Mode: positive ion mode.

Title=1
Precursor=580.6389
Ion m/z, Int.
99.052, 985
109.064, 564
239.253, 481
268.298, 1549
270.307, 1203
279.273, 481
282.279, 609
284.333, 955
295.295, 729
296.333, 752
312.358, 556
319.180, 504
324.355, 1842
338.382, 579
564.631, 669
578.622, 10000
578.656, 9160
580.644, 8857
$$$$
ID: Best ion formula, uncertain: C39H82NO+. tR 524 s.

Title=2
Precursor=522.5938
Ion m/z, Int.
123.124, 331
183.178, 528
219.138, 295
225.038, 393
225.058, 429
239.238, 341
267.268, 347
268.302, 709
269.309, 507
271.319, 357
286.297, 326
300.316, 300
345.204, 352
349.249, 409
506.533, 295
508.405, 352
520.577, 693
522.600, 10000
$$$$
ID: Best ion formula, uncertain: C36H76N+. A better scan would help confirm this. tR 561 s.

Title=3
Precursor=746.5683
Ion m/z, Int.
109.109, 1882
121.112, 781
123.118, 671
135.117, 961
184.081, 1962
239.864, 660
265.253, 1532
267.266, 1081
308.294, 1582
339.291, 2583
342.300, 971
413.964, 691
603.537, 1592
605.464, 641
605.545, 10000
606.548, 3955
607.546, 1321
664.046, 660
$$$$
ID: Likely formula C41H80NO8P ([M+H]+, ion C41H81NO8P+). Likely class: Glycerophospholipids. Confidence 0.81. tR 569 s.

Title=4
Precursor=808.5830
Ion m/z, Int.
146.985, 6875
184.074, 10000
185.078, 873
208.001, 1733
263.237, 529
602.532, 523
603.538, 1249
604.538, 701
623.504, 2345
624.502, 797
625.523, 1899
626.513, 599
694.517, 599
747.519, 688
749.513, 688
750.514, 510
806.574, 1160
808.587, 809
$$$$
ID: Likely the lipid PC 38:5 (C46H82NO8P, [M+H]+). A better scan would help confirm this. Confidence 0.76. tR 446 s.

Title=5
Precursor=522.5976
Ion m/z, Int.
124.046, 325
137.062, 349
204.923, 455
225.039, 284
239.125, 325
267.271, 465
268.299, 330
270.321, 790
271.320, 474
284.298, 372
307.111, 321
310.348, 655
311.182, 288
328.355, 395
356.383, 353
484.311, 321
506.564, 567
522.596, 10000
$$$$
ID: Best ion formula, uncertain: C36H76N+. A better scan would help confirm this. tR 569 s.

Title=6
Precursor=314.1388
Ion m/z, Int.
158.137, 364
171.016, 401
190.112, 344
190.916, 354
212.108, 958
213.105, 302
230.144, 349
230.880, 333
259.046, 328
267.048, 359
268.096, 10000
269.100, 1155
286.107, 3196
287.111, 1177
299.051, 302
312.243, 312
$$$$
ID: Ion formula C18H20NO4+; adduct and structure open. A better scan would help confirm this. tR 344 s.

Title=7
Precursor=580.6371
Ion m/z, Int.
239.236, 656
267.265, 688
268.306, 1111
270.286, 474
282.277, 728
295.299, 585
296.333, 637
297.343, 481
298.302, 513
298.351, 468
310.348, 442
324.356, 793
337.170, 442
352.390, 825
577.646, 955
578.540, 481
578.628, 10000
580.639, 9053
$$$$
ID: Main product ions: 310.348 C21H44N+, 296.333 C20H42N+. Best ion formula, uncertain: C39H82NO+. tR 525 s.

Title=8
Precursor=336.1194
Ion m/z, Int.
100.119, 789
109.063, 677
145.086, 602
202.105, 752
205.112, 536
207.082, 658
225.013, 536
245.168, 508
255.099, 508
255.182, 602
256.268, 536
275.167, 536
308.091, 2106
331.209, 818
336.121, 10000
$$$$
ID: Ion formula C18H19NNaO4+; adduct and structure open. This ion alone may not settle the call. tR 344 s.

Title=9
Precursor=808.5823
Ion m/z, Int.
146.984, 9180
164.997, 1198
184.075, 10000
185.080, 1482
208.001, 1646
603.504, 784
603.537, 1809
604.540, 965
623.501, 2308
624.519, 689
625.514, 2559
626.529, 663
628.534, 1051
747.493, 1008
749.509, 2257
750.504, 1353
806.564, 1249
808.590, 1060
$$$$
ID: Likely the lipid PC 38:5 (C46H82NO8P, [M+H]+). A better scan would help confirm this. Confidence 0.75. tR 450 s.

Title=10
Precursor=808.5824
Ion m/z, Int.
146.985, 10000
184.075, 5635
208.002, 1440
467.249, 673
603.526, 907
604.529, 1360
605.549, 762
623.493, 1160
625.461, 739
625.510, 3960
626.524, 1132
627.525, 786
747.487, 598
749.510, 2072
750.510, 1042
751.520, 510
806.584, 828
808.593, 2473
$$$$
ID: Likely the lipid PC 38:5 (C46H82NO8P, [M+H]+). Confidence 0.76. tR 496 s.

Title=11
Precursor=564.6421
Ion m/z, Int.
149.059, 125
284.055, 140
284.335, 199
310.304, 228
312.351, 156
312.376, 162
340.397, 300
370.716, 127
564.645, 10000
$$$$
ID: Best ion formula, uncertain: C39H82N+. tR 449 s.

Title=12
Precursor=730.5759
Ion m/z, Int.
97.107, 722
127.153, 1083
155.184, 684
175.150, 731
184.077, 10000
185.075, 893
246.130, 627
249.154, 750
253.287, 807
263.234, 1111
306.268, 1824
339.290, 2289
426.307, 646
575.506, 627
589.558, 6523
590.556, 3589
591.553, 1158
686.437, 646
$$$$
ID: Best ion formula, uncertain: C41H81NO7P+. Likely class: Glycerophospholipids. A better scan would help confirm this. Confidence 0.81. tR 544 s.

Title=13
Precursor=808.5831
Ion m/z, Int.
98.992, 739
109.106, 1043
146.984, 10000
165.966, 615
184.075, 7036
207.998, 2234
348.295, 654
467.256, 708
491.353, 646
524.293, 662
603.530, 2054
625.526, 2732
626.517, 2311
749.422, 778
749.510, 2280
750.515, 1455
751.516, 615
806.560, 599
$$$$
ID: Fragments: 749.510 C41H75NaO8P+, 467.256 C23H41NaO6P+, 165.966 C4H2NNaO3P+, 146.984 C4H4O4P+. Best ion formula, uncertain: C44H84NNaO8P+. Likely class: Glycerophospholipids. Confidence 0.59. tR 528 s.

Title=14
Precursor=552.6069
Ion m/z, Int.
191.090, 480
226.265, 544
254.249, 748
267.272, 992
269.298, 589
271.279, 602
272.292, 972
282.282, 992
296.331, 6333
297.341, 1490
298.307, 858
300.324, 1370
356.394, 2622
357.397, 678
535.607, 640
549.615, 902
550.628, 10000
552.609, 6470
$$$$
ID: Best ion formula, uncertain: C37H78NO+. tR 579 s.

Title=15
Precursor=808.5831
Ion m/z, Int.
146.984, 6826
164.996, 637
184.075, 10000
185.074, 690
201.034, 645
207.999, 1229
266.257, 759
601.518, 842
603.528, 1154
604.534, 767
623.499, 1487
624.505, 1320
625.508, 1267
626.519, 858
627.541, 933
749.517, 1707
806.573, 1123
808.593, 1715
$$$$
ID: Likely the lipid PC 38:5 (C46H82NO8P, [M+H]+). Confidence 0.82. tR 445 s.

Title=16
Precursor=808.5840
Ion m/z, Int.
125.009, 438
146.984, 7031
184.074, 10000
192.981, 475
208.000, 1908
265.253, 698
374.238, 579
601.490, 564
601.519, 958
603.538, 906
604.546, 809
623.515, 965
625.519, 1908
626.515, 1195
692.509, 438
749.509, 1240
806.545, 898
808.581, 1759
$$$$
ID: Best ion formula, uncertain: C44H84NNaO8P+. Likely class: Glycerophospholipids. Confidence 0.66. tR 442 s.

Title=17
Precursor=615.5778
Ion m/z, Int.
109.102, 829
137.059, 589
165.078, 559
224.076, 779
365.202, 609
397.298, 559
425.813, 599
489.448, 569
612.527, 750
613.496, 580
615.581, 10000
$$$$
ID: Best ion formula, uncertain: C38H76N2NaO2+. This ion alone may not settle the call. tR 572 s.

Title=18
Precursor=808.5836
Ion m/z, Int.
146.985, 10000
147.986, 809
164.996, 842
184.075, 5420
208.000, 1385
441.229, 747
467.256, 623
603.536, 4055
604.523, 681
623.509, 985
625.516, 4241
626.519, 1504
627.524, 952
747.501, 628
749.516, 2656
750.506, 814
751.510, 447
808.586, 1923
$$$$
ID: Likely the lipid PC 38:5 (C46H82NO8P, [M+H]+). Confidence 0.75. tR 494 s.

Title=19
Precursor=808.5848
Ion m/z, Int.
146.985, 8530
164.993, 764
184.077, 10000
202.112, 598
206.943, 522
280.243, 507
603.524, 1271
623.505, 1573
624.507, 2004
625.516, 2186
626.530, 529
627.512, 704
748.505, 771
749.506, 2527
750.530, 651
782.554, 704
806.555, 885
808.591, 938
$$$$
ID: Assigned ions: 184.077 C12H10NO+, 146.985 C4H4O4P+. Tentatively the lipid PC 38:5 (C46H82NO8P, [M+H]+). Confidence 0.53. tR 449 s.

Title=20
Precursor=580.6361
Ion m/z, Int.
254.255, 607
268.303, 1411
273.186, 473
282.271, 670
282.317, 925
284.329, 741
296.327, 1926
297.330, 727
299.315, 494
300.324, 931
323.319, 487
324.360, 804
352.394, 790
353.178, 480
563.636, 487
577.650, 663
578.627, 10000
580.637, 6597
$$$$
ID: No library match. Candidate ion formulas, none certain: C39H82NO+ 0.55. Top candidate: [M+H]+ of C39H81NO. tR 592 s.

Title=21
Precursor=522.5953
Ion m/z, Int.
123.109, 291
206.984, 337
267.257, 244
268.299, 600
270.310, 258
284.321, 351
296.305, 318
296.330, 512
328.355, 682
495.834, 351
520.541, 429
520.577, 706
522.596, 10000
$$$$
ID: Best ion formula, uncertain: C36H76N+. tR 566 s.

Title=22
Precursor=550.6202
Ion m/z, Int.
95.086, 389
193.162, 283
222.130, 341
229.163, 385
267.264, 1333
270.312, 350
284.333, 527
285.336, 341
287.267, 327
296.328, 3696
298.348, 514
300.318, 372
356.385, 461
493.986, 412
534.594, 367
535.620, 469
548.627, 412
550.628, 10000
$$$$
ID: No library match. No formula scored well. Low-mass fragments fit 95.086 C7H11+. tR 539 s.

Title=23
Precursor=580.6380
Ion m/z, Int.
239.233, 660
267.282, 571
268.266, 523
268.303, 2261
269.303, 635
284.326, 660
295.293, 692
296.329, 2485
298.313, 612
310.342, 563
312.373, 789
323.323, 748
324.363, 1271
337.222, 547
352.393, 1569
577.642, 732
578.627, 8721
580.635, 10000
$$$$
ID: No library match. Candidate ion formulas, none certain: C39H82NO+ 0.32. tR 517 s.

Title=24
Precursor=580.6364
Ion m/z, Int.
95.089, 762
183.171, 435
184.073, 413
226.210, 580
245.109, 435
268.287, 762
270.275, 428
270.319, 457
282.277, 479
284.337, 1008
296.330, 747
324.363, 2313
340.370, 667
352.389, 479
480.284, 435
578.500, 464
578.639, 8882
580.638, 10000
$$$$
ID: Best ion formula, uncertain: C39H82NO+. A better scan would help confirm this. tR 520 s.

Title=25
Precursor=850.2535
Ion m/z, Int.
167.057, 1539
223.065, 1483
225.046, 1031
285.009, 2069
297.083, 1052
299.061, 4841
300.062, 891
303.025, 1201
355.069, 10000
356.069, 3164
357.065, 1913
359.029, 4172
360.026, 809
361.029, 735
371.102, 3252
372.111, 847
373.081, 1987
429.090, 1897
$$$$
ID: Reads as siloxane background ion. Confidence 0.95. tR 565 s.

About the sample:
Acquired on: maXis
Study design: Fungus gardens of the fungus-growing ant Trachymyrmex septentrionalis were treated with Trichoderma sp. JKS1884 or PBS control or left untreated (dry), with or without ants. Fungus garden and ant extracts were sampled at day 0, 2 and 4 to follow metabolite changes during colonization.
Sample metadata: run type: pooled QC
Title: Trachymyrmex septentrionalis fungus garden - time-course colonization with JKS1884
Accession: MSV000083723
